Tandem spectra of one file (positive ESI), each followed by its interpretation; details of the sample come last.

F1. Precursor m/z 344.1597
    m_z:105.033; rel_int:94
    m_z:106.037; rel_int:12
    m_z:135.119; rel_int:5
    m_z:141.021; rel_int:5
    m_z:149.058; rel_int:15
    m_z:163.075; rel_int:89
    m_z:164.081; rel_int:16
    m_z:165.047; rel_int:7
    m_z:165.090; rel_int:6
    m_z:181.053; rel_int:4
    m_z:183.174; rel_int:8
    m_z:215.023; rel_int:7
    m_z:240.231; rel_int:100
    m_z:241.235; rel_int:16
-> Best ion formula, uncertain: C20H23O5+. What was isolated is the M+1 isotope of that ion. (p = 0.56). tR 316 s.

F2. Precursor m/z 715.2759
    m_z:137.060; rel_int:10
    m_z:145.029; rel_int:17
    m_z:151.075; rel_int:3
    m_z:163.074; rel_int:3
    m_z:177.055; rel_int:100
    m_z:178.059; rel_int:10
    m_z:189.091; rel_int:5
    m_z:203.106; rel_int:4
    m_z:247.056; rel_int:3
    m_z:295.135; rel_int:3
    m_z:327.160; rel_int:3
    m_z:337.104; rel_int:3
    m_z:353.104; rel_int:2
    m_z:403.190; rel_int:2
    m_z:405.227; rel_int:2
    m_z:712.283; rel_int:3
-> [M+H]+ of C40H42O12, probably COc1cc(C=CC(=O)OCC(Cc2ccc(O)c(OC)c2)C(COC(=O)C=Cc2ccc(O)c(OC)c2)Cc2ccc(O)c(OC)c2)ccc1O. Likely class: Dibenzylbutane lignans. (p = 0.72). tR 348 s.
Peak assignments: 137.060 C8H9O2+ (*Cc1ccc(O)c(OC)c1) | 145.029 C9H5O2+ | 177.055 C10H9O3+ feruloyl acylium | 189.091 C12H13O2+
Chance of each structure for C40H42O12 [M+H]+: COc1cc(C=CC(=O)OCC(Cc2ccc(O)c(OC)c2)C(COC(=O)C=Cc2ccc(O)c(OC)c2)Cc2ccc(O)c(OC)c2)ccc1O (0.72) | COc1ccc(C=CC(=O)OCC(Cc2ccc(O)c(OC)c2)C(COC(=O)C=Cc2ccc(O)c(OC)c2)Cc2ccc(O)c(OC)c2)cc1O (0.04) | not listed (0.24)

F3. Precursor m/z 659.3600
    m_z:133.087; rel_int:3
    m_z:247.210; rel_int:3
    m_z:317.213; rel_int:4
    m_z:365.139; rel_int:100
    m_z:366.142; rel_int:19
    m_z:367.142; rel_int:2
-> Ranked ion formulas (unconfirmed): C35H56NaO8S+ (score 0.24, explains 100%). tR 412 s.

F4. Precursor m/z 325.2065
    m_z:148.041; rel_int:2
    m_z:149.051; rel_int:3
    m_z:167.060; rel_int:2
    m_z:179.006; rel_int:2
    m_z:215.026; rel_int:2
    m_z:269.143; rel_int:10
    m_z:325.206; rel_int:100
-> Ranked ion formulas (unconfirmed): C16H29N4OS+ (score 0.35, explains 72%). Mass differences fit C4H8 to 269.143. tR 444 s.

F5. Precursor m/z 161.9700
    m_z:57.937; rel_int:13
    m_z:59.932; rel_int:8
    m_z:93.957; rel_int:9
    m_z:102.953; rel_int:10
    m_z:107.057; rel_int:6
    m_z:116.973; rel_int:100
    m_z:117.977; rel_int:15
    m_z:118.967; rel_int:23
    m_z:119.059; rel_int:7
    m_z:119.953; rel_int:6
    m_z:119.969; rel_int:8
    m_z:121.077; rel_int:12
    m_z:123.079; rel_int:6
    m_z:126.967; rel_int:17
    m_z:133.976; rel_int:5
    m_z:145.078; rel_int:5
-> Likely inorganic or metal-containing ion. (p = 0.80). tR 732 s.

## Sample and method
Species: Homo sapiens
Mass spectrometer: maXis
Preparation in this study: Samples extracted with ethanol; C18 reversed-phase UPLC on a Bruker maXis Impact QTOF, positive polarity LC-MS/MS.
Material: skin swab
Clinical group: healthy late preterm infant
Method: C18 RP-UPLC maXis Impact positive mode
